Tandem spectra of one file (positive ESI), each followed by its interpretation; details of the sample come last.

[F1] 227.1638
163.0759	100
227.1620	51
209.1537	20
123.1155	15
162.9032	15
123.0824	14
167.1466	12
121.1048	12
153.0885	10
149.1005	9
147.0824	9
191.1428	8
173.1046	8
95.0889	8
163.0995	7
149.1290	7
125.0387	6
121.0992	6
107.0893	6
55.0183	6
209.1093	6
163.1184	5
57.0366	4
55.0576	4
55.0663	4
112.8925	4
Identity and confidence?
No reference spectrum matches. No confident formula. Precursor loses H2O to 209.1537. Fragments with one fitting formula: 55.0183 C3H3O+. Observed at 31 s.

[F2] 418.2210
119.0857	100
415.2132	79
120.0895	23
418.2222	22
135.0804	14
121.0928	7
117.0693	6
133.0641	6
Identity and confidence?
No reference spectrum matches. No confident formula. Fragments with one fitting formula: 119.0857 C9H11+, 117.0693 C9H9+. Observed at 36 s.

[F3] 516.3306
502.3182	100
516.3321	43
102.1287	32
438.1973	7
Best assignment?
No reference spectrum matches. Tentative formulas, best first: C30H46NO6+ 0.15. Fragments with one fitting formula: 102.1287 C6H16N+. Observed at 37 s.

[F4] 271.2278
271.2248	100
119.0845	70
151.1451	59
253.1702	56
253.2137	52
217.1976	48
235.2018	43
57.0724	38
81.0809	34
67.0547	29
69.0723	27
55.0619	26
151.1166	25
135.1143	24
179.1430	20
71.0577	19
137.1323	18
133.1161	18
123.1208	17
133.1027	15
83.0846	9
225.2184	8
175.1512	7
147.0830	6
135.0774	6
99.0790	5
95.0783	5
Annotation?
C16H31O3+; most likely C16H30O3 as [M+H]+. No structure assigned. Observed at 41 s.

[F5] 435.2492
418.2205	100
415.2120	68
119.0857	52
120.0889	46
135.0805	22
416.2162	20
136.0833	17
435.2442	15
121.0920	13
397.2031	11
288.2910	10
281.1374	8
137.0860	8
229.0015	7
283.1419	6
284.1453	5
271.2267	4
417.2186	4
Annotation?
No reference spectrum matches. No confident formula. Precursor loses NH3 to 418.2205. Fragments with one fitting formula: 119.0857 C9H11+. Observed at 42 s.

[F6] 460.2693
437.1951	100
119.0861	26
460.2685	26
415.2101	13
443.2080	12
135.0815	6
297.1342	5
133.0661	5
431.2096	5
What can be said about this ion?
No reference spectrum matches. No confident formula. Precursor loses C2H7N to 415.2101. Fragments with one fitting formula: 135.0815 C9H11O+, 119.0861 C9H11+. Observed at 44 s.

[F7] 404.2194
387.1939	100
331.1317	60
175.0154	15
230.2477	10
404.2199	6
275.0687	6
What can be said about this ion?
Likely metal adduct ion. (p = 0.57). Observed at 46 s.

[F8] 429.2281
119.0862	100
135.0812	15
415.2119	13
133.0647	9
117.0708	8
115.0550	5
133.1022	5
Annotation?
Tentative composition C25H33O6+. (p = 0.71). Observed at 47 s.
Structure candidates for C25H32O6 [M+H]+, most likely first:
Cc1ccc(C2OC3COC(c4ccc(C(C)C)cc4)OC3C(C(O)CO)O2)cc1C (9%)
Cc1ccc(C2OCC3OC(c4ccc(C(C)C)cc4)OC(C(O)CO)C3O2)cc1C (5%)
other (86%)
Fragment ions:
115.0550 C9H7+
117.0708 C9H9+
119.0862 C9H11+
133.0647 C9H9O+
133.1022 C10H13+
135.0812 C9H11O+
415.2119 C24H31O6+ (loss of CH2)

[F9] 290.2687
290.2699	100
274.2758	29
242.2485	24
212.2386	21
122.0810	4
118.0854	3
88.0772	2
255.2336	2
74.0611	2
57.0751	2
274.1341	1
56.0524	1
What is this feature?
The ion is C16H36NO3+. (p = 0.95). Observed at 51 s.
Structure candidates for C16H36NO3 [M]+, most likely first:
dodecyl-hydroxy-bis(2-hydroxyethyl)azanium, CCCCCCCCCCCC[N+](O)(CCO)CCO (20%)
other (80%)
Fragment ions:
74.0611 C3H8NO+
118.0854 C5H12NO2+ (loss of C11H24O)
122.0810 C4H12NO3+ (loss of C12H24)
212.2386 C14H30N+ (loss of C2H6O3)
242.2485 C15H32NO+ (loss of CH4O2)
255.2336 C16H31O2+ (loss of H2O + NH3)
290.2699 C16H36NO3+ precursor

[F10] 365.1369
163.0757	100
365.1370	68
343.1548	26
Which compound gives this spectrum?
Tentatively Di(propylene glycol) dibenzoate, CC(COCC(C)OC(=O)c1ccccc1)OC(=O)c1ccccc1 or a related isomer (C20H22O5, [M+Na]+). Another ion of the same compound would help confirm this. (p = 0.59). Observed at 54 s.
Fragment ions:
163.0757 C10H11O2+
365.1370 C20H22NaO5+ precursor

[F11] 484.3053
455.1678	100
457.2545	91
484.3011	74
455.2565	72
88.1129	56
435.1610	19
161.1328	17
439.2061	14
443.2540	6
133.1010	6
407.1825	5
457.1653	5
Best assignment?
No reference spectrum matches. No confident formula. Fragments with one fitting formula: 161.1328 C12H17+, 133.1010 C10H13+, 88.1129 C5H14N+. Observed at 55 s.

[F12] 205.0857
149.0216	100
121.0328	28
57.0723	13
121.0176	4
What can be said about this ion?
The ion is C12H13O3+. Much of the strong signal is not assigned to this ion. Observed at 59 s.

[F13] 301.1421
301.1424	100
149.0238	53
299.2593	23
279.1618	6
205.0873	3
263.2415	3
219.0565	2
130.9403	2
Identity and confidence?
Tentative composition C16H22NaO4+. (p = 0.68). Observed at 60 s.
Structure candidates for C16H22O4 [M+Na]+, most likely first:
Dibutyl phthalate, CCCCOC(=O)c1ccccc1C(=O)OCCCC (30%)
Butyl isobutyl phthalate, CCCCOC(=O)c1ccccc1C(=O)OCC(C)C (4%)
other (66%)
Fragment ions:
149.0238 C8H5O3+ (loss of C8H17NaO)
205.0873 C12H13O3+ (loss of C4H9NaO)
301.1424 C16H22NaO4+ precursor

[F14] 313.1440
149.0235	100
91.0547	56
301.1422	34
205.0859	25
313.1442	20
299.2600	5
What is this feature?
Likely Benzyl butyl phthalate, CCCCOC(=O)c1ccccc1C(=O)OCc1ccccc1 or a close isomer (C19H20O4, [M+H]+). (p = 0.80). Observed at 60 s.
Structure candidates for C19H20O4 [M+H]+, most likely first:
Benzyl butyl phthalate, CCCCOC(=O)c1ccccc1C(=O)OCc1ccccc1 (44%)
other (56%)
Fragment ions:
91.0547 C7H7+
149.0235 C8H5O3+ (loss of C11H16O)
205.0859 C12H13O3+ (loss of C7H8O)
313.1442 C19H21O4+ precursor

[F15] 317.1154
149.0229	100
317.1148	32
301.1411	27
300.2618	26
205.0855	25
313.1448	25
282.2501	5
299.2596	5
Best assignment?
Tentatively Dibutyl phthalate, CCCCOC(=O)c1ccccc1C(=O)OCCCC or a related isomer (C16H22O4, [M+K]+). (p = 0.67). Observed at 60 s.
Structure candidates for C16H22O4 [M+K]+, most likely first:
Dibutyl phthalate, CCCCOC(=O)c1ccccc1C(=O)OCCCC (67%)
Diisobutyl phthalate, CC(C)COC(=O)c1ccccc1C(=O)OCC(C)C (6%)
other (27%)
Fragment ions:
149.0229 C8H5O3+ (loss of C8H17KO)
205.0855 C12H13O3+ (loss of C4H9KO)
317.1148 C16H22KO4+ precursor

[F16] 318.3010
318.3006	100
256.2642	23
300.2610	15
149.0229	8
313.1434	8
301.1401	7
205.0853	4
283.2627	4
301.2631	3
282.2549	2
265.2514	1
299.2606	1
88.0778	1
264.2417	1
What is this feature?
The ion is C18H40NO3+. Observed at 60 s.

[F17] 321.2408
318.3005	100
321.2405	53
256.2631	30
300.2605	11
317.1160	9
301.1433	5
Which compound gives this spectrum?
Tentative composition C18H34NaO3+. Another ion of the same compound would help confirm this. Much of the strong signal is not assigned to this ion. Observed at 60 s.

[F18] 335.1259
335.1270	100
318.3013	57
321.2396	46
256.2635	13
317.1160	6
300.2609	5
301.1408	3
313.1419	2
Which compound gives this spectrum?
The ion is C19H20NaO4+. Another ion of the same compound would help confirm this. Much of the strong signal is not assigned to this ion. Observed at 60 s.

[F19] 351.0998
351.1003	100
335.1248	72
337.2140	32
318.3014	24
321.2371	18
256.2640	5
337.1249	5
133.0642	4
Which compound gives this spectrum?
Tentative composition C19H20KO4+. Another ion of the same compound would help confirm this. Much of the strong signal is not assigned to this ion. Observed at 61 s.

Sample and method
Sample origin: Mus musculus
Sample metadata: time: 1 year old; material: retinal tissue; genotype: Abca1/Abcg1 double knockout, rod specific
Title: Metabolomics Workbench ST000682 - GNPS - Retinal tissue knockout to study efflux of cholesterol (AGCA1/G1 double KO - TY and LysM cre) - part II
